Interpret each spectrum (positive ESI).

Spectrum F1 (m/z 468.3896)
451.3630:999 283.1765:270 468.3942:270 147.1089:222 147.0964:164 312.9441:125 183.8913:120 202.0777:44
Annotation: Ion C24H54NO7+, likely [M+NH4]+ of C24H50O7; structure open. A better scan would help confirm this. Eluted at 181 s.
Peak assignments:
  451.3630 C24H51O7+ (NH3 lost)
  468.3942 C24H54NO7+ (precursor)
Chance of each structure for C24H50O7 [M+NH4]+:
  Hexaethylene glycol monododecyl ether, CCCCCCCCCCCCOCCOCCOCCOCCOCCOCCO (47%)
  none of these (53%)

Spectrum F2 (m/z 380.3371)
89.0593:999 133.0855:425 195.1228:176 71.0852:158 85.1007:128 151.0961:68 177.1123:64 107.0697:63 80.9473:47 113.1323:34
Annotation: Likely 3,6,9,12-Tetraoxatetracosan-1-ol, CCCCCCCCCCCCOCCOCCOCCOCCO or a close isomer (C20H42O5, [M+NH4]+). Eluted at 182 s.
Peak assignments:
  71.0852 C5H11+
  85.1007 C6H13+
  107.0697 C4H11O3+
  151.0961 C6H15O4+
  195.1228 C8H19O5+
Chance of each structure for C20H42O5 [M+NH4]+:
  3,6,9,12-Tetraoxatetracosan-1-ol, CCCCCCCCCCCCOCCOCCOCCOCCO (80%)
  2-[2-[2-[2-(5-methylundecoxy)ethoxy]ethoxy]ethoxy]ethanol, CCCCCCC(C)CCCCOCCOCCOCCOCCO (5%)
  none of these (15%)

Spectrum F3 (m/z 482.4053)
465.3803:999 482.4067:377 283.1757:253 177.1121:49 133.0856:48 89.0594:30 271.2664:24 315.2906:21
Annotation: Ion C25H56NO7+, likely [M+NH4]+ of C25H52O7; structure open. Eluted at 182 s.

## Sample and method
Acquired on: Orbitrap ID-X
Run type: pooled QC
Method: reverse phase, positive mode, MS/MS without DDA, Orbitrap ID-X
Study: Komagataella phaffii lipids RP IDX
